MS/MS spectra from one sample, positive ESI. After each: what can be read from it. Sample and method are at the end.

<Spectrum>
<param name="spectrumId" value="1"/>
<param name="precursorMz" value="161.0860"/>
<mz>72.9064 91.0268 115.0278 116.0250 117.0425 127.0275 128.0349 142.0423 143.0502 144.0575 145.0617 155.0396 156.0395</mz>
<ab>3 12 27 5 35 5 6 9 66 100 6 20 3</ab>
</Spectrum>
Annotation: Likely calcium adduct ion: CaC6H17O2+. Estimated probability 0.61. Retention time: 79 s.

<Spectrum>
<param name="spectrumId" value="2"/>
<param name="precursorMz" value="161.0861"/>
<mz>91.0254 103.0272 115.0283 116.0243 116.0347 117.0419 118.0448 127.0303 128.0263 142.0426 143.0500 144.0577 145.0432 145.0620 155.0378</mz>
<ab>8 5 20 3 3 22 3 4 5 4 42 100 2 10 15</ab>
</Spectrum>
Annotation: Likely calcium adduct ion: CaC6H17O2+. Estimated probability 0.61. Retention time: 77 s.

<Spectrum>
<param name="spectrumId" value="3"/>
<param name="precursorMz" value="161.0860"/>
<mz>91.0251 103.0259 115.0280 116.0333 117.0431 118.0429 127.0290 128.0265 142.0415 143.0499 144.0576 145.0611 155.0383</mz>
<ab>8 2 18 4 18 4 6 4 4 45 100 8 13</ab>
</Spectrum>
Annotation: Likely calcium adduct ion: CaC6H17O2+. Estimated probability 0.61. Retention time: 75 s.

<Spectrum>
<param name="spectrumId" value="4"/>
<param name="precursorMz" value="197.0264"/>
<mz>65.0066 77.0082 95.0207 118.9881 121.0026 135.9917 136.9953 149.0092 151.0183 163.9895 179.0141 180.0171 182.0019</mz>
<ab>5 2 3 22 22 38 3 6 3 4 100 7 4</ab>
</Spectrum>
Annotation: Likely calcium adduct ion: CaC5H14O3Cl+. Estimated probability 0.52. Retention time: 121 s.

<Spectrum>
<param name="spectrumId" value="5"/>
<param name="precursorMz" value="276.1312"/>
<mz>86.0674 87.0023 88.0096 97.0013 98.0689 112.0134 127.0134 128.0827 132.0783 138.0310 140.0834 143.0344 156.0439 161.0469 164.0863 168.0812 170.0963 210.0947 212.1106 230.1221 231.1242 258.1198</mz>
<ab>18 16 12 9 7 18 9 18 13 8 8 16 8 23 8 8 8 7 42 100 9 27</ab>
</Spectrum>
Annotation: Mass differences fit H2O to 258.1198. Retention time: 25 s.

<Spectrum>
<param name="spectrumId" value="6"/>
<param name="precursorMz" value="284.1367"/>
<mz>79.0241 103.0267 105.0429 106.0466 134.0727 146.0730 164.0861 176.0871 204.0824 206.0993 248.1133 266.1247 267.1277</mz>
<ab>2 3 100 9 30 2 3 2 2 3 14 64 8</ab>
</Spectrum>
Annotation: Mass differences fit H2O to 266.1247. Retention time: 45 s.

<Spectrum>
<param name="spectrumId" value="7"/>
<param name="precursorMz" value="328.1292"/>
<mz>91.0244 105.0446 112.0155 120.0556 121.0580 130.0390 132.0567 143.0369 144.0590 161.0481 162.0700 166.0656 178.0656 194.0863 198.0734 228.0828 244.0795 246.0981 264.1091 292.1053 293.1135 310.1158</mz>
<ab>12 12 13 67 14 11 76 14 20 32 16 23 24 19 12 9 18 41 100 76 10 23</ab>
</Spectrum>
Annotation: Fragments with one fitting formula: 120.0556 C6H6N3+, 105.0446 C6H5N2+. Retention time: 35 s.

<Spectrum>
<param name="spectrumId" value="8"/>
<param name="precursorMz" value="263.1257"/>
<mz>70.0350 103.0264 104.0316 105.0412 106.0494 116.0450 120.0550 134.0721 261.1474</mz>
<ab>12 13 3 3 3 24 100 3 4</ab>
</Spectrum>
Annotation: Fragments with one fitting formula: 120.0550 C6H6N3+. Formula candidates: C11H15N6O2+ 0.17. Retention time: 143 s.

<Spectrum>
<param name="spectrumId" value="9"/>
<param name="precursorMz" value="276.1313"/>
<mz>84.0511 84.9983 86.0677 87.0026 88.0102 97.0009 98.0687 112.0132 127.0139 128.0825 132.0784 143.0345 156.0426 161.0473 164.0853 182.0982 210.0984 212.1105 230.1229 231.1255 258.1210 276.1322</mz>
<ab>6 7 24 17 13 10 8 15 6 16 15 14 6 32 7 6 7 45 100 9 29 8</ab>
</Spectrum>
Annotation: Mass differences fit H2O to 258.1210. Retention time: 27 s.

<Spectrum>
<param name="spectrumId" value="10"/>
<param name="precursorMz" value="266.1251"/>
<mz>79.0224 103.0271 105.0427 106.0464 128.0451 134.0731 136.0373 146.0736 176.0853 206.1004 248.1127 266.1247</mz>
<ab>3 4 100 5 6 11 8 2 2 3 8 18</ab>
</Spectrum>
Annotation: Formula candidates: C10H20NO7+ 0.35. Retention time: 49 s.

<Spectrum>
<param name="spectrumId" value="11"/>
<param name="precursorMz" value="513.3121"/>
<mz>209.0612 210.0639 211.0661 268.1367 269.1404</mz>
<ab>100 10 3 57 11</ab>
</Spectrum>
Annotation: Formula candidates: C25H45N4O5S+ 0.09. Retention time: 107 s.

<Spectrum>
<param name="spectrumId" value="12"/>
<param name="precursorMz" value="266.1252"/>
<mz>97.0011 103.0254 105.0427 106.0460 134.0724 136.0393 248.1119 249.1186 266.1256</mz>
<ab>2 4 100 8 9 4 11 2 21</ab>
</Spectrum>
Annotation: Formula candidates: C10H20NO7+ 0.29. Retention time: 51 s.

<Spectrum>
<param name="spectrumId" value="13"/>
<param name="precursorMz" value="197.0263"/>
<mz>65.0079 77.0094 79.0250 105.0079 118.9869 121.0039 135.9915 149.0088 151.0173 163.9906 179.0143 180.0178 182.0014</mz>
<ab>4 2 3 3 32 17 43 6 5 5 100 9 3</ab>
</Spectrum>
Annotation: Likely calcium adduct ion: CaC5H14O3Cl+. Estimated probability 0.52. Retention time: 125 s.

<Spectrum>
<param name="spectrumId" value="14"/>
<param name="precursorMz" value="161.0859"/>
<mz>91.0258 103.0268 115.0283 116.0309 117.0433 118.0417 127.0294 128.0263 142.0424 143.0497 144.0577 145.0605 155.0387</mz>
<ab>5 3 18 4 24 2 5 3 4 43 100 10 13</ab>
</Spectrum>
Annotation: Likely calcium adduct ion: CaC6H17O2+. Estimated probability 0.61. Retention time: 72 s.

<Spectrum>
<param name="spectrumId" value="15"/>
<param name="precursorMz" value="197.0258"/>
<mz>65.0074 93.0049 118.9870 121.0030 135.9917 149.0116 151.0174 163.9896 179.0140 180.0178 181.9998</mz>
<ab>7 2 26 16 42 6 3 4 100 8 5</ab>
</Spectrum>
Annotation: Likely calcium adduct ion: CaC5H14O3Cl+. Estimated probability 0.52. Retention time: 122 s.

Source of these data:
Study organism: Several mushrooms species
MS platform: impact HD
Material: mushroom fruiting body tissue
Extract: methanol
Setting: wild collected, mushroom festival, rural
Dataset: Mount Pisgah Mushrooms 2019 Samples
Keywords: Mushrooms, Mount Pisgah
